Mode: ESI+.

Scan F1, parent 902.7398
902.7380 (999, precursor), 885.7129 (176, C55H97O8+ (NH3 lost)), 867.7003 (155), 573.4842 (117, C37H65O4+), 575.4973 (106), 629.4737 (94, C39H65O6+), 631.4878 (77), 589.4808 (60, C37H65O5+), 603.4575 (58), 611.4644 (56)
Call: Ion formula probably C55H100NO8+. Likely class: Glycerolipids. Confidence 0.89. Retention time: 8.3 min.

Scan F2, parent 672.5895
672.5945 (999, precursor), 389.3063 (974, C25H41O3+), 655.5654 (713, C43H75O4+ (NH3 lost)), 415.3207 (242, C27H43O3+), 385.2746 (236), 637.5543 (235, C43H73O3+ (H2O + NH3 lost)), 311.2376 (222, C22H31O+), 387.2901 (144, C25H39O3+), 293.2257 (107, C22H29+), 147.1187 (38)
Call: Ion formula probably C43H78NO4+. Retention time: 8.3 min.

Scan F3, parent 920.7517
920.7499 (999, precursor), 575.5037 (258, C37H67O4+), 745.5969 (230, C46H81O7+), 613.4822 (187), 869.7203 (171), 589.4818 (117, C37H65O5+), 489.3575 (66, C30H49O5+), 885.7174 (60, C55H97O8+ (H2O + NH3 lost)), 587.4665 (56, C37H63O5+), 629.4758 (53)
Call: Ion formula probably C55H102NO9+. Retention time: 8.3 min.

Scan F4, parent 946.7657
946.7671 (999, precursor), 771.6127 (182, C48H83O7+), 601.5182 (137, C39H69O4+), 895.7361 (123), 613.4835 (116, C39H65O5+), 615.4998 (95, C39H67O5+), 911.7322 (63, C57H99O8+ (H2O + NH3 lost)), 629.4771 (48, C39H65O6+), 489.3580 (44, C30H49O5+), 929.7391 (40, C57H101O9+ (NH3 lost))
Call: Ion formula probably C57H104NO9+. Retention time: 8.4 min.

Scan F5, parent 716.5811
716.5782 (999, precursor), 493.4237 (968, C31H57O4+), 527.4075 (271, C34H55O4+), 417.2988 (150, C26H41O4+), 161.1331 (76, C12H17+), 699.5827 (31), 681.5786 (30), 443.3127 (29), 471.3444 (26), 473.3595 (26)
Call: Ion formula probably C44H78NO6+. Retention time: 8.4 min.

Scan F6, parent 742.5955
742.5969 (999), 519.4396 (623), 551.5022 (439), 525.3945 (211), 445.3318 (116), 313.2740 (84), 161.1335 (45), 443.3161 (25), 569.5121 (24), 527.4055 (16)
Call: Candidate ion formulas, none certain: C46H80NO6+ 0.71. Under C46H80NO6+: peaks explained: 551.5022 C35H67O4+, 525.3945 C34H53O4+, 519.4396 C33H59O4+, 445.3318 C28H45O4+, 313.2740 C19H37O3+, 161.1335 C12H17+. Retention time: 8.5 min.

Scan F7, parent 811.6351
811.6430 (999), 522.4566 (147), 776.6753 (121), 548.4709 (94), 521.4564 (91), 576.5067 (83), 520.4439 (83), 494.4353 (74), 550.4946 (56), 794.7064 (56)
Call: Ion formula probably C49H88NaO7+. Another ion of the same compound would help confirm this. Confidence 0.73. Retention time: 8.5 min.

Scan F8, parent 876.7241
876.7267 (999, precursor), 603.4622 (679, C37H63O6+), 549.4882 (628, C35H65O4+), 631.4937 (494, C39H67O6+), 605.4779 (396, C37H65O6+), 577.4469 (393, C35H61O6+), 841.6904 (283, C53H93O7+ (H2O + NH3 lost)), 547.4725 (270, C35H63O4+), 293.2122 (242, C18H29O3+), 825.6959 (240)
Call: Ion formula probably C53H98NO8+. Retention time: 8.5 min.

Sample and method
Species: Homo sapiens
Run details: material: white adipose tissue; dose: 1 uM; time: 7 days; method: positive ion mode
Title: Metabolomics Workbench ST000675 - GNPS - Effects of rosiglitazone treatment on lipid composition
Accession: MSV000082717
